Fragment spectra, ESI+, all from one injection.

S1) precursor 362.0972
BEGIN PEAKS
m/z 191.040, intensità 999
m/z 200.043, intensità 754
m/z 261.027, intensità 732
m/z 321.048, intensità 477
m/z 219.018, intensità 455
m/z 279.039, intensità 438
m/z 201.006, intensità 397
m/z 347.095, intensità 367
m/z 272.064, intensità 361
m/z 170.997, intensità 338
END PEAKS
Neutral losses: C6H10O5 to 200.043. RT = 35 s

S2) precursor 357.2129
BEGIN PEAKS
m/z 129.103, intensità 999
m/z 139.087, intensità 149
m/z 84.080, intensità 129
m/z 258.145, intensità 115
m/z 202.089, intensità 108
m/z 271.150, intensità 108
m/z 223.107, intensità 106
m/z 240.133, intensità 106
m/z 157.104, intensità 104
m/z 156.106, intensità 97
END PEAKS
Small ions: 129.103 C6H13N2O+, 84.080 C5H10N+. RT = 45 s

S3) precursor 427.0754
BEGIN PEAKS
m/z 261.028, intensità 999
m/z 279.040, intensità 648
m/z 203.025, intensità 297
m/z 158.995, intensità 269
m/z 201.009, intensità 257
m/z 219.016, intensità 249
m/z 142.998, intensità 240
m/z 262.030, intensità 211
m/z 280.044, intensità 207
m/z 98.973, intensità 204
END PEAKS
Not annotated. RT = 48 s

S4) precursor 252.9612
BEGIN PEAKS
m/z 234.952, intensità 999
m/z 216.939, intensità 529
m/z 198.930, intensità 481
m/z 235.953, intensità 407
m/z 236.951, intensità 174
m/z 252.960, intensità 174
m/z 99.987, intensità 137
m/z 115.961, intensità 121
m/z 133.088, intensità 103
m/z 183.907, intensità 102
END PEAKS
Likely inorganic or metal-containing ion. This scan alone may not settle the call. Estimated probability 0.77. RT = 50 s

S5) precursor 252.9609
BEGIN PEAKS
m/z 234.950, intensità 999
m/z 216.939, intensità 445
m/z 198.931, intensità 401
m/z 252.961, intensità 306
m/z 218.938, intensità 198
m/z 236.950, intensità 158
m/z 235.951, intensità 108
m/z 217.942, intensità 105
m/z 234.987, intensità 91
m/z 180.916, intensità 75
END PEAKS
Likely inorganic or metal-containing ion. This scan alone may not settle the call. Estimated probability 0.75. RT = 60 s

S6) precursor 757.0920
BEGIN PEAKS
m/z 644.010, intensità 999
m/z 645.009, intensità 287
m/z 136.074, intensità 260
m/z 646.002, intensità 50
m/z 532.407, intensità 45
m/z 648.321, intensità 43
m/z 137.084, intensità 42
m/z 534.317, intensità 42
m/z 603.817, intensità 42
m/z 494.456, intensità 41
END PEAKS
Candidate ion formulas, none certain: C33H25O21+ (score 0.11, explains 52%). RT = 67 s

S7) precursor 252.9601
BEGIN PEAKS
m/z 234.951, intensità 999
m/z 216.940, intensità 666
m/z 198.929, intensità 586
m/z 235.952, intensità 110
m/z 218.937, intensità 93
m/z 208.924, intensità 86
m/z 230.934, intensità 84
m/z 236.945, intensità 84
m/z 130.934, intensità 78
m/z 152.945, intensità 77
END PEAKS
Likely inorganic or metal-containing ion. This scan alone may not settle the call. Estimated probability 0.75. RT = 71 s

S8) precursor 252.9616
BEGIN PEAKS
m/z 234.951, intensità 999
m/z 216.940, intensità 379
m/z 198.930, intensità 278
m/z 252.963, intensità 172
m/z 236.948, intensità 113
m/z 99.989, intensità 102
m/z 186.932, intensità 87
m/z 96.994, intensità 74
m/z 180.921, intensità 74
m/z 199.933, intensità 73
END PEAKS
Likely inorganic or metal-containing ion. This scan alone may not settle the call. Estimated probability 0.75. RT = 77 s

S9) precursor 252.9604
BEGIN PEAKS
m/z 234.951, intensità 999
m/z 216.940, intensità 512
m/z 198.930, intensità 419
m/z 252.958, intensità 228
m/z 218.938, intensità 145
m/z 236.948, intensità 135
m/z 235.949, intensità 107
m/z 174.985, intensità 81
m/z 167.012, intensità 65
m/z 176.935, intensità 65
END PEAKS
Likely inorganic or metal-containing ion. This scan alone may not settle the call. Estimated probability 0.76. RT = 79 s

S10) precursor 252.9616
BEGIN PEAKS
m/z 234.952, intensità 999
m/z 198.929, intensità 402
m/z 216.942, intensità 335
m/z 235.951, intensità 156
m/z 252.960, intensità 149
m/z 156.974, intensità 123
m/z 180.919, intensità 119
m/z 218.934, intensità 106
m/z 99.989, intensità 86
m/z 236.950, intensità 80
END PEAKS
Likely inorganic or metal-containing ion. This scan alone may not settle the call. Estimated probability 0.75. RT = 82 s

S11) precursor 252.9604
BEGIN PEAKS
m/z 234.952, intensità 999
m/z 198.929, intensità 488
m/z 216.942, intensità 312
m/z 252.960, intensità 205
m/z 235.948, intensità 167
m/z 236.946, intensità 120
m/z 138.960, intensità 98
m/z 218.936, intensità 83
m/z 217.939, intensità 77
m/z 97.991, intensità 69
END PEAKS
Likely inorganic or metal-containing ion. Estimated probability 0.80. RT = 87 s

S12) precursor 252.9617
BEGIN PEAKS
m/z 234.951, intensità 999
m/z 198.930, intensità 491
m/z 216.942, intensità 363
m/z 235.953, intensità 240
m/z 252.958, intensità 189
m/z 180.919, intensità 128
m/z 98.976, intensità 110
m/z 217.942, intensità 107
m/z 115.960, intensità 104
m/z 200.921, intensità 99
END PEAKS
Likely inorganic or metal-containing ion. This scan alone may not settle the call. Estimated probability 0.78. RT = 90 s

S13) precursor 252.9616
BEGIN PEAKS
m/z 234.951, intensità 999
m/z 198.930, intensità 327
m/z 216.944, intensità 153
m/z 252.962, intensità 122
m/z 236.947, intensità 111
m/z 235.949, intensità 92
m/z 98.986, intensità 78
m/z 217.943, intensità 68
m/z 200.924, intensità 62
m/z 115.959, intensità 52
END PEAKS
Likely inorganic or metal-containing ion. This scan alone may not settle the call. Estimated probability 0.78. RT = 92 s

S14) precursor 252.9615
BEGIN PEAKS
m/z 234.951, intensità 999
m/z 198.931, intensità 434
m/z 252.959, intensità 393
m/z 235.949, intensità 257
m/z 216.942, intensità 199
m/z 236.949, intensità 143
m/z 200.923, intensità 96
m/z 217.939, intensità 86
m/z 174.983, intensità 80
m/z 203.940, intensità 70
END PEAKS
Likely inorganic or metal-containing ion. This scan alone may not settle the call. Estimated probability 0.73. RT = 95 s

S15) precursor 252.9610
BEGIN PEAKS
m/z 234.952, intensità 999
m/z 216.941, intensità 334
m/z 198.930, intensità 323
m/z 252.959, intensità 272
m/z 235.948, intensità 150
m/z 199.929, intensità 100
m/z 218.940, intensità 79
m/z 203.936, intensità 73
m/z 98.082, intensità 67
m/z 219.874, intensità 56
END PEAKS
Likely inorganic or metal-containing ion. This scan alone may not settle the call. Estimated probability 0.78. RT = 97 s

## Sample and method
Source: Homo sapiens
Instrument: maXis
Preparation in this study: Breast milk extracted with different solvents; C18 reversed-phase UHPLC, Bruker maXis Impact, positive mode LC-MS/MS.
Sample: material: breast milk; method: C18 RP-UHPLC, positive mode, maXis Impact
Study: Breast Milk metabolomics - Solvent Screen
Accession: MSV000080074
